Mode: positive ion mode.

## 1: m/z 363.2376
81.0699 14 C6H9+
90.9765 11
95.0490 11 C6H7O+
97.0648 13 C6H9O+
109.0648 40 C7H9O+
123.0805 36 C8H11O+
149.0961 13 C10H13O+
273.1847 22 C18H25O2+ (loss of H10O5)
291.1952 100 C18H27O3+ (loss of H8O4)
292.1986 19
What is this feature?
Likely formula C18H34O7 ([M+H]+, ion C18H35O7+). Estimated probability 0.79. tR 177 s.

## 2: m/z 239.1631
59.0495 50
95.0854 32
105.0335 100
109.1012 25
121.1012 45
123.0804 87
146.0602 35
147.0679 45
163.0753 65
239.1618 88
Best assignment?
Small ions: 123.0804 C8H11O+, 109.1012 C8H13+, 95.0854 C7H11+, 59.0495 C3H7O+. Formula: undetermined. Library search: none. tR 180 s.

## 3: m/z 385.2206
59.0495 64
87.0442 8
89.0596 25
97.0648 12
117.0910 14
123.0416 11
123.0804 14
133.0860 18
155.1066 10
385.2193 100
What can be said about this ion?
Small ions: 155.1066 C9H15O2+, 133.0860 C6H13O3+, 123.0804 C8H11O+, 117.0910 C6H13O2+, 97.0648 C6H9O+, 89.0596 C4H9O2+, 87.0442 C4H7O2+, 59.0495 C3H7O+. Formula candidates: C20H33O7+ (score 0.18, explains 87%). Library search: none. tR 182 s.

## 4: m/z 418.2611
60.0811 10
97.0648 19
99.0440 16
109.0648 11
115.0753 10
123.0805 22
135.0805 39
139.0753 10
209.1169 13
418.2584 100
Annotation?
Formula candidates: C21H40NO5S+ (score 0.79, explains 100%). If right, neutral C21H39NO5S, [M+H]+. Assuming C21H40NO5S+: fragment formulas: 209.1169 C12H17O3+, 139.0753 C8H11O2+, 135.0805 C9H11O+, 123.0805 C8H11O+, 115.0753 C6H11O2+, 109.0648 C7H9O+, 99.0440 C5H7O2+, 97.0648 C6H9O+, 60.0811 C3H10N+. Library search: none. tR 187 s.

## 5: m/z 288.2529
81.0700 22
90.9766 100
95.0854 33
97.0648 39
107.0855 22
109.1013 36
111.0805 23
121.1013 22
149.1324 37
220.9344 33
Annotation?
Small ions: 81.0700 C6H9+. Formula: undetermined. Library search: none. tR 193 s.

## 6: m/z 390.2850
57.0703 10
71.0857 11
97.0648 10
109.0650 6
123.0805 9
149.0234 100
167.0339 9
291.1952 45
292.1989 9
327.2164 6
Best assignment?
Small ions: 123.0805 C8H11O+, 109.0650 C7H9O+, 97.0648 C6H9O+, 71.0857 C5H11+, 57.0703 C4H9+. Formula: undetermined. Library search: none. tR 194 s.

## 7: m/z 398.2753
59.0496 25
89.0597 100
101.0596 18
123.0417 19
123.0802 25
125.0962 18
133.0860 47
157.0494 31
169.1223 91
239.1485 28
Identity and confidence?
Small ions: 169.1223 C10H17O2+, 157.0494 C7H9O4+, 133.0860 C6H13O3+, 125.0962 C8H13O+, 123.0802 C8H11O+, 101.0596 C5H9O2+, 89.0597 C4H9O2+, 59.0496 C3H7O+. Formula candidates: C18H40NO8+ (score 0.21, explains 92%). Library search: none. tR 196 s.

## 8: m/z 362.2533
90.9766 14
97.0648 20 C6H9O+
99.0440 13 C5H7O2+
99.0804 14 C6H11O+
109.0648 20 C7H9O+
121.1013 13
123.0805 23 C8H11O+
149.0961 14 C10H13O+
291.1952 100 C18H27O3+ (loss of H9NO3)
292.1984 21
What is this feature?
Tentatively delta14-9-PhytoF, CCC(O)C=CC(O)C1CC(O)C(CCCCCCCC(=O)O)O1 or a related isomer (C18H32O6, [M+NH4]+). Estimated probability 0.51. tR 196 s.

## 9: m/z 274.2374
81.0699 54 C6H9+
83.0855 74 C6H11+
95.0854 39 C7H11+
99.0804 51 C6H11O+
109.1012 43 C8H13+
121.1014 57
123.0804 42 C8H11O+
123.1169 76
125.0964 32 C8H13O+
212.1643 100 C12H22NO2+ (loss of C3H10O)
Annotation?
Tentative composition C15H32NO3+. Estimated probability 0.79. tR 198 s.

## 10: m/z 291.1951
81.0699 31 C6H9+
95.0855 26 C7H11+
99.0804 24 C6H11O+
109.1012 31 C8H13+
119.0857 22 C9H11+
123.0804 29 C8H11O+
149.0961 25 C10H13O+
166.0862 32
273.1844 27 C18H25O2+ (loss of H2O)
291.1952 100 C18H27O3+ (precursor)
Annotation?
Composition C18H27O3+; not identified further. Estimated probability 0.99. tR 198 s.

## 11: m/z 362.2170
90.9766 21
95.0855 19 C7H11+
97.0648 35 C6H9O+
99.0440 27 C5H7O2+
99.0803 20 C6H11O+
109.0648 26 C7H9O+
123.0804 35 C8H11O+
273.1845 16
291.1952 100
292.1986 20
What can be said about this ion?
Tentative composition C17H32NO7+. The call may need more than this one scan. Estimated probability 0.59. tR 199 s.

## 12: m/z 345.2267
81.0700 34 C6H9+
95.0490 27 C6H7O+
95.0855 31 C7H11+
97.0648 26 C6H9O+
109.0648 66 C7H9O+
116.0707 25
121.1013 22
123.0805 69 C8H11O+
273.1848 24 C18H25O2+ (loss of H8O4)
291.1952 100 C18H27O3+ (loss of 3 H2O)
Which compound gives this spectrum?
Tentatively delta14-9-PhytoF, CCC(O)C=CC(O)C1CC(O)C(CCCCCCCC(=O)O)O1 or a related isomer (C18H32O6, [M+H]+). Estimated probability 0.61. tR 201 s.
Chance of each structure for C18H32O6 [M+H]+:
- delta14-9-PhytoF, CCC(O)C=CC(O)C1CC(O)C(CCCCCCCC(=O)O)O1 10%
- delta14-10-PhytoF, CCC(O)C=CC1OC(C(O)CCCCCCCC(=O)O)CC1O 5%
- FA 18:2+4O, CCC(O)C1CC(O)C(C=CC(O)CCCCCCCC(=O)O)O1 4%
- delta10-13-PhytoF, CCC1OC(C(O)C=CC(O)CCCCCCCC(=O)O)CC1O 3%
- not listed 78%

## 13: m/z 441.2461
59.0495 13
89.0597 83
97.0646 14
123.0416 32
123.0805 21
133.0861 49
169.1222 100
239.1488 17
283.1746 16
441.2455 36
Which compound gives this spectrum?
Small ions: 169.1222 C10H17O2+, 133.0861 C6H13O3+, 123.0805 C8H11O+, 97.0646 C6H9O+, 89.0597 C4H9O2+, 59.0495 C3H7O+. Formula candidates: C21H38NaO8+ (score 0.11, explains 100%). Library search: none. tR 202 s.

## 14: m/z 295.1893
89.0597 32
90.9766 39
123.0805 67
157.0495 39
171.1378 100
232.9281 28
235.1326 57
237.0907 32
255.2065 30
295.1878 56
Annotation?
Small ions: 171.1378 C10H19O2+, 157.0495 C7H9O4+, 123.0805 C8H11O+, 89.0597 C4H9O2+. Formula candidates: C17H27O4+ (score 0.13, explains 75%). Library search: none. tR 204 s.

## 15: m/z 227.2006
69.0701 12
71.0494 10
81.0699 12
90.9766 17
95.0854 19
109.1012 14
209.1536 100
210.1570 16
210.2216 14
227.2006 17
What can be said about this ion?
Likely formula C14H26O2 ([M+H]+, ion C14H27O2+). Much of the strong signal is not assigned to this ion. tR 204 s.

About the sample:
Mass spectrometer: Q Exactive
This injection: run type: blank
Title: Mice GI lumen contents
